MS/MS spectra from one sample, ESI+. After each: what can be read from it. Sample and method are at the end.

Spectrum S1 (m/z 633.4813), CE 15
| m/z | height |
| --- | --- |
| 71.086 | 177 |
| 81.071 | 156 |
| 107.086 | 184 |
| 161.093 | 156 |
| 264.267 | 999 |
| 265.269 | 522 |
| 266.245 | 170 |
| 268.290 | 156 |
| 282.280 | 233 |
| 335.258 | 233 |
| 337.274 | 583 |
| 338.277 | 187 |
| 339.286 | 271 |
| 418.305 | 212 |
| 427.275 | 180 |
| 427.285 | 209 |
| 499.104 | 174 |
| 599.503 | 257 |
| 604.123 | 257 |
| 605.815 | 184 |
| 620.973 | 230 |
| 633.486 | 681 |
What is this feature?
No annotation. The spectrum may be mixed. Elutes at 850 s.

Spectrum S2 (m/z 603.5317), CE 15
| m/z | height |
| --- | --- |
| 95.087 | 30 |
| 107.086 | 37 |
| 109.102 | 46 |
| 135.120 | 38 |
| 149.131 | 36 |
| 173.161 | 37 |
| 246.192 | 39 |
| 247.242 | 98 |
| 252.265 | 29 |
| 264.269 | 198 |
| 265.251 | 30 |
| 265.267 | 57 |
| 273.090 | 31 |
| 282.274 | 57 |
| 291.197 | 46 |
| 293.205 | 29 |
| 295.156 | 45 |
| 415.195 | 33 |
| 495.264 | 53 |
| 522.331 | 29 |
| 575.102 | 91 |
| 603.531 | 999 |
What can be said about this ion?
No confident match or formula. Elutes at 849 s.

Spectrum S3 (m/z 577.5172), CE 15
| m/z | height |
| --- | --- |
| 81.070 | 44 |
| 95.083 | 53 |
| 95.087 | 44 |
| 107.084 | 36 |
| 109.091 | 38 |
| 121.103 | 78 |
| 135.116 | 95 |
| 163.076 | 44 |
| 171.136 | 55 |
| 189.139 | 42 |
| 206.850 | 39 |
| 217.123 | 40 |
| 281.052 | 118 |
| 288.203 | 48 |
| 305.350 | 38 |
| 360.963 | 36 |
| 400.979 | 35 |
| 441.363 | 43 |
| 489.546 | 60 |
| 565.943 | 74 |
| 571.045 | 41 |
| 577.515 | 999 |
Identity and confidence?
Composition C37H69O4+; not identified further. This scan alone may not settle the call. Elutes at 851 s.

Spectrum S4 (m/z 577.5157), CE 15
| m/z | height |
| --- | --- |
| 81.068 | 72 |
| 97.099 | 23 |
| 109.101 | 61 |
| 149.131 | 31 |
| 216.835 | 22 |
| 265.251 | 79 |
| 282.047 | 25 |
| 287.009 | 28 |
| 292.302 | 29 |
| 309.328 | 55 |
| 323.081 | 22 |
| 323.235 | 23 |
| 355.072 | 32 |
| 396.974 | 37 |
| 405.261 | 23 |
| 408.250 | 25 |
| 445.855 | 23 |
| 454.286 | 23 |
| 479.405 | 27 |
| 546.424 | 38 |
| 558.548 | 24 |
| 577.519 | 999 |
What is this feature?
Composition C37H69O4+; not identified further. This scan alone may not settle the call. Elutes at 848 s.

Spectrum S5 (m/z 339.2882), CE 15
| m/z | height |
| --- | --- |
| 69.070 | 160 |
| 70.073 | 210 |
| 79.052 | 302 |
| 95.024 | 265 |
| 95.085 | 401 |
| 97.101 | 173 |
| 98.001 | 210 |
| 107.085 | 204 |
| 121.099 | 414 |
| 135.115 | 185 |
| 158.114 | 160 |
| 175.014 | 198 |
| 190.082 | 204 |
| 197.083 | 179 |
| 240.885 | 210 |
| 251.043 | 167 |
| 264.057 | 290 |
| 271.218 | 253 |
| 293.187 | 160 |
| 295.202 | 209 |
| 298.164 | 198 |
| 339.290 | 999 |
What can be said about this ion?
Tentative formulas, best first: C21H39O3+ (score 0.51, explains 42%). Assuming C21H39O3+: fragments: 135.115 C10H15+, 121.099 C9H13+, 107.085 C8H11+, 97.101 C7H13+, 95.085 C7H11+, 79.052 C6H7+, 69.070 C5H9+. Elutes at 844 s.

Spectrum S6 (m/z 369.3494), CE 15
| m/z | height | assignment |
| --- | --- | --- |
| 79.054 | 383 | C6H7+ |
| 81.070 | 687 | C6H9+ |
| 91.054 | 491 | C7H7+ |
| 93.069 | 508 | C7H9+ |
| 105.070 | 731 | C8H9+ |
| 105.074 | 292 |  |
| 109.101 | 425 | C8H13+ |
| 119.087 | 308 | C9H11+ |
| 133.102 | 483 | C10H13+ |
| 135.118 | 292 | C10H15+ |
| 145.100 | 362 | C11H13+ |
| 147.117 | 741 | C11H15+ |
| 149.133 | 329 | C11H17+ |
| 161.133 | 743 | C12H17+ |
| 186.118 | 208 |  |
| 203.089 | 262 |  |
| 203.176 | 225 |  |
| 215.180 | 471 | C16H23+ |
| 266.999 | 246 |  |
| 296.909 | 204 |  |
| 328.968 | 199 |  |
| 369.353 | 999 | C27H45+ (precursor) |
Best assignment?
Best ion formula, uncertain: C27H45+. Estimated probability 0.60. Elutes at 844 s.

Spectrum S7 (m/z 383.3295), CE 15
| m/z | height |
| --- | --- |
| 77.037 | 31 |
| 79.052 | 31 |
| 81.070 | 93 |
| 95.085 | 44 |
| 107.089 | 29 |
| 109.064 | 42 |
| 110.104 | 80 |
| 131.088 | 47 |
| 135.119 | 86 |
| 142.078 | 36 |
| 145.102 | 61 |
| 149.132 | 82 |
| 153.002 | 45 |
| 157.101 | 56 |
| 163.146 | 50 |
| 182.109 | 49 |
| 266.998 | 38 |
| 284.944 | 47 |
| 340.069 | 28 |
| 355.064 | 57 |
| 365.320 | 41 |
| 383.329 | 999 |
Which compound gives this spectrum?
Best ion formula, uncertain: C27H43O+. Elutes at 848 s.

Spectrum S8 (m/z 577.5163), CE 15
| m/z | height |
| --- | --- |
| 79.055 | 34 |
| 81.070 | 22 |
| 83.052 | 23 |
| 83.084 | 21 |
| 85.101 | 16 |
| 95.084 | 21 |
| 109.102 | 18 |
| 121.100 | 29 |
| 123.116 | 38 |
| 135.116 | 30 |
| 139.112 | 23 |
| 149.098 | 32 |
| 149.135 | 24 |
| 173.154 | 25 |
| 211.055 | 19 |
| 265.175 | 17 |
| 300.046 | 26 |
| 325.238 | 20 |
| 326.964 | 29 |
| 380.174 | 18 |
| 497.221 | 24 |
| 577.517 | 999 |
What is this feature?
Best ion formula, uncertain: C37H69O4+. This scan alone may not settle the call. Elutes at 844 s.

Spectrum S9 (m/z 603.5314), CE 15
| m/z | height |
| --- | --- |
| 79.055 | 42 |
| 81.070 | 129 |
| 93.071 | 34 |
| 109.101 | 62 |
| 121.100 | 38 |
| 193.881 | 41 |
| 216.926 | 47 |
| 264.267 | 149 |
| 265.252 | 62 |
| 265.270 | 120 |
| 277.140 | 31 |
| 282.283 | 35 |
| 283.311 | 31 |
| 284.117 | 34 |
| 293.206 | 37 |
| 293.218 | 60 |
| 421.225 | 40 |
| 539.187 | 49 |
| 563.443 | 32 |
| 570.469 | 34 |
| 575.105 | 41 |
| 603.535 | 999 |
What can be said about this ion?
No confident match or formula. Elutes at 853 s.

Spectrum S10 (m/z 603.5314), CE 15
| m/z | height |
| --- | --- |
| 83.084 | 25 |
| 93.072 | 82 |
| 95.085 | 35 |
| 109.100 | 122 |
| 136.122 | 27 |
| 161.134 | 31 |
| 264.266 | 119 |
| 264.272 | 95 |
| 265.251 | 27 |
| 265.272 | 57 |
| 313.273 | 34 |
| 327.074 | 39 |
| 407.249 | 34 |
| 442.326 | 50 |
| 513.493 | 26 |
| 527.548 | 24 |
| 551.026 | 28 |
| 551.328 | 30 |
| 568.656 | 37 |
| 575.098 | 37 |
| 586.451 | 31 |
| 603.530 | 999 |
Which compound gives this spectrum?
Not annotated. Elutes at 854 s.

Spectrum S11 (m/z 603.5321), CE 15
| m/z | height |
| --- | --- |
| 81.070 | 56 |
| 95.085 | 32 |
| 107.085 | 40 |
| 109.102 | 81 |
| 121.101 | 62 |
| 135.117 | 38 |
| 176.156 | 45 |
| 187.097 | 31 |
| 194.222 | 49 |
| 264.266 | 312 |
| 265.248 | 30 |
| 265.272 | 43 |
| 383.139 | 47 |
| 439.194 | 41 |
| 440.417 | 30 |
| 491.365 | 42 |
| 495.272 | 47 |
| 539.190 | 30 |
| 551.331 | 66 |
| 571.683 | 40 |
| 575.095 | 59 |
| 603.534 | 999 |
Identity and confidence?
Not annotated. Elutes at 855 s.

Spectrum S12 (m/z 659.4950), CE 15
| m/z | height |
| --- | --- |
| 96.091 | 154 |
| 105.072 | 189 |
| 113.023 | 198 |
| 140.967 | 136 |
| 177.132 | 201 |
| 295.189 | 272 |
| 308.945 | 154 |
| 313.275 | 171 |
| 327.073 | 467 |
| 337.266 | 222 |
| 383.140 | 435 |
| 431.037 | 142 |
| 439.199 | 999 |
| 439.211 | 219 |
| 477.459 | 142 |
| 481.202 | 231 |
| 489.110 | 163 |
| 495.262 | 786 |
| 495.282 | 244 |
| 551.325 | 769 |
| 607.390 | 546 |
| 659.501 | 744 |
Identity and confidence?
Unassigned. Elutes at 853 s.

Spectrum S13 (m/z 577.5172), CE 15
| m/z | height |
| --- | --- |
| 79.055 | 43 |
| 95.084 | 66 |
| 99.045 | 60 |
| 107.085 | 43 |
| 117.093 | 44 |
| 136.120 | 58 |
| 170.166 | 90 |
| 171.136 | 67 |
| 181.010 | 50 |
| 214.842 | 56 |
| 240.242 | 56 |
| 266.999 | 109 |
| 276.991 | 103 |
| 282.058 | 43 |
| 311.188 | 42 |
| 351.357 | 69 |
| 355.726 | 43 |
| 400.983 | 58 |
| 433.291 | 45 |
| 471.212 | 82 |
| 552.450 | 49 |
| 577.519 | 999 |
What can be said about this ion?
Best ion formula, uncertain: C37H69O4+. This scan alone may not settle the call. Elutes at 852 s.

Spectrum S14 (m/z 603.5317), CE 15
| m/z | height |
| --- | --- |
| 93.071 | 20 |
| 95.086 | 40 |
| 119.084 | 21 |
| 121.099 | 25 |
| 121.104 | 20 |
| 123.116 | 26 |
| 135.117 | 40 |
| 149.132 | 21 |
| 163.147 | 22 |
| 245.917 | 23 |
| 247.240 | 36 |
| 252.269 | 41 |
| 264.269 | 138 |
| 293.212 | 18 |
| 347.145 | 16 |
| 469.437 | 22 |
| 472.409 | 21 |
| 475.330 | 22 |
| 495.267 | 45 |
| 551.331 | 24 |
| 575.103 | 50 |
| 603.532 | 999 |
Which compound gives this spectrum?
Best ion formula, uncertain: C39H71O4+. Elutes at 850 s.

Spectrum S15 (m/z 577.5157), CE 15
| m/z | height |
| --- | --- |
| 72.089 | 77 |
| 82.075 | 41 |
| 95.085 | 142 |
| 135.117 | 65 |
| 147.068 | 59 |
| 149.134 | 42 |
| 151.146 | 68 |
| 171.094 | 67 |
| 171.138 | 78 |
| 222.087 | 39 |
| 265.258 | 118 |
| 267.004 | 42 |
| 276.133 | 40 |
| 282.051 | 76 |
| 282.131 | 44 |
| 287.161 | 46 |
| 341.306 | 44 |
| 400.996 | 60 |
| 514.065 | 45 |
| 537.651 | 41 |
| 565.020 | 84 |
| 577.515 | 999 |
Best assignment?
Best ion formula, uncertain: C37H69O4+. This scan alone may not settle the call. Elutes at 847 s.

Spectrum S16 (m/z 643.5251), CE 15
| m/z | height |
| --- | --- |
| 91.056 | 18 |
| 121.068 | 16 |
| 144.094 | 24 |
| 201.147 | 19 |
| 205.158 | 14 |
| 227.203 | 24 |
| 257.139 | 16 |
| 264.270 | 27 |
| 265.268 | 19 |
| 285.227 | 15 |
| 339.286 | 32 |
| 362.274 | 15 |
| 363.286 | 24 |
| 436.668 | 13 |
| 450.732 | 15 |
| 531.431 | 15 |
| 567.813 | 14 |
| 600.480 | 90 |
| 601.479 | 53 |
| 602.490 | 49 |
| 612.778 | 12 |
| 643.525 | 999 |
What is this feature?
Tentative formulas, best first: C36H71N2O7+ (score 0.13, explains 75%). Mass differences fit C3H6 to 601.479. Elutes at 850 s.

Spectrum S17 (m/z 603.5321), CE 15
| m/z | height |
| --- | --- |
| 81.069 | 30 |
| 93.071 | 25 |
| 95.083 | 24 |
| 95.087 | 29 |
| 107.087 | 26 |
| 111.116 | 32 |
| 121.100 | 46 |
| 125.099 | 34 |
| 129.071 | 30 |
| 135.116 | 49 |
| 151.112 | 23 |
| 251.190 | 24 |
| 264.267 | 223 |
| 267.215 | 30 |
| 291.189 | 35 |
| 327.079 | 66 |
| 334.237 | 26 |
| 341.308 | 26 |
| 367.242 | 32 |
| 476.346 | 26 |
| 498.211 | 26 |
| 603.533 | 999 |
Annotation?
Best ion formula, uncertain: C39H71O4+. The call may need more than this one scan. Elutes at 856 s.

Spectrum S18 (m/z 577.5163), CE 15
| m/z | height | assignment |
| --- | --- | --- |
| 69.070 | 29 | C5H9+ |
| 81.070 | 25 | C6H9+ |
| 93.069 | 54 | C7H9+ |
| 95.087 | 25 | C7H11+ |
| 107.085 | 37 | C8H11+ |
| 109.100 | 51 | C8H13+ |
| 123.118 | 30 | C9H15+ |
| 135.115 | 43 | C10H15+ |
| 139.137 | 23 |  |
| 151.110 | 25 | C10H15O+ |
| 167.145 | 30 |  |
| 171.139 | 26 | C10H19O2+ |
| 197.968 | 29 |  |
| 200.174 | 30 |  |
| 248.250 | 31 |  |
| 265.250 | 45 | C18H33O+ |
| 266.258 | 37 |  |
| 313.265 | 28 |  |
| 338.864 | 25 |  |
| 402.288 | 37 |  |
| 518.270 | 31 |  |
| 577.515 | 999 | C37H69O4+ (precursor) |
Identity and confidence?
Composition C37H69O4+; not identified further. This scan alone may not settle the call. Estimated probability 0.90. Elutes at 843 s.

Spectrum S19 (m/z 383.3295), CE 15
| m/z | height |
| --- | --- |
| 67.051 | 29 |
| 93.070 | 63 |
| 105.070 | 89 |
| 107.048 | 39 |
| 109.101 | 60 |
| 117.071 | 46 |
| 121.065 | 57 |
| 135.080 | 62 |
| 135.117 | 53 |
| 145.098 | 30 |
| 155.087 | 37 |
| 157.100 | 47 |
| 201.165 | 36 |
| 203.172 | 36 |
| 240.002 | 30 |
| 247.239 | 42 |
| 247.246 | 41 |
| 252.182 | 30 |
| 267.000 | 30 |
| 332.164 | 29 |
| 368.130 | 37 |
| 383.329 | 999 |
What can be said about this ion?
Composition C27H43O+; not identified further. This scan alone may not settle the call. Elutes at 847 s.

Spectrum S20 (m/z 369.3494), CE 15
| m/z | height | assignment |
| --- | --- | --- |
| 67.055 | 235 | C5H7+ |
| 68.961 | 255 |  |
| 92.059 | 243 |  |
| 105.069 | 477 | C8H9+ |
| 107.086 | 280 | C8H11+ |
| 109.102 | 544 | C8H13+ |
| 119.085 | 643 | C9H11+ |
| 121.101 | 202 | C9H13+ |
| 123.116 | 214 | C9H15+ |
| 133.100 | 222 | C10H13+ |
| 135.118 | 241 |  |
| 147.116 | 999 | C11H15+ |
| 161.132 | 507 | C12H17+ |
| 176.152 | 227 |  |
| 180.987 | 268 |  |
| 187.147 | 321 | C14H19+ |
| 201.162 | 227 | C15H21+ |
| 215.113 | 198 |  |
| 246.845 | 268 |  |
| 266.998 | 334 |  |
| 273.254 | 222 | C20H33+ |
| 369.352 | 600 | C27H45+ (precursor) |
Best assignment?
Best ion formula, uncertain: C27H45+. Estimated probability 0.80. Elutes at 847 s.

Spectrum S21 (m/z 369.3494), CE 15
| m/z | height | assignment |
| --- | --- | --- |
| 81.070 | 158 | C6H9+ |
| 91.052 | 405 | C7H7+ |
| 105.067 | 106 |  |
| 107.085 | 235 | C8H11+ |
| 109.102 | 265 | C8H13+ |
| 119.085 | 164 | C9H11+ |
| 133.100 | 110 | C10H13+ |
| 135.110 | 119 |  |
| 135.116 | 215 | C10H15+ |
| 147.116 | 309 | C11H15+ |
| 149.132 | 220 | C11H17+ |
| 159.117 | 123 | C12H15+ |
| 161.130 | 505 | C12H17+ |
| 175.146 | 290 | C13H19+ |
| 177.164 | 123 | C13H21+ |
| 187.146 | 110 | C14H19+ |
| 193.197 | 132 |  |
| 239.061 | 114 |  |
| 267.999 | 153 |  |
| 287.270 | 151 | C21H35+ |
| 328.964 | 127 |  |
| 369.350 | 999 | C27H45+ (precursor) |
Best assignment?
Best ion formula, uncertain: C27H45+. Estimated probability 0.82. Elutes at 844 s.

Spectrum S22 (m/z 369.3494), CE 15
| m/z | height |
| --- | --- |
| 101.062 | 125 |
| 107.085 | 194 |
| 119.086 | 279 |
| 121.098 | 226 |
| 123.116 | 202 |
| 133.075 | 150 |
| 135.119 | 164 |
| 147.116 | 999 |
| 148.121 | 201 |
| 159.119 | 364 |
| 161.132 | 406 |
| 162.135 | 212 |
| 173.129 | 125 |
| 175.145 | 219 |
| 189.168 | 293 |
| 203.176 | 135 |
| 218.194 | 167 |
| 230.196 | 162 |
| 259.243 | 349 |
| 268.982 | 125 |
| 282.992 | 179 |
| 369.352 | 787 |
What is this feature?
Composition C27H45+; not identified further. Elutes at 848 s.

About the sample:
Instrument: Waters SYNAPT G2-S
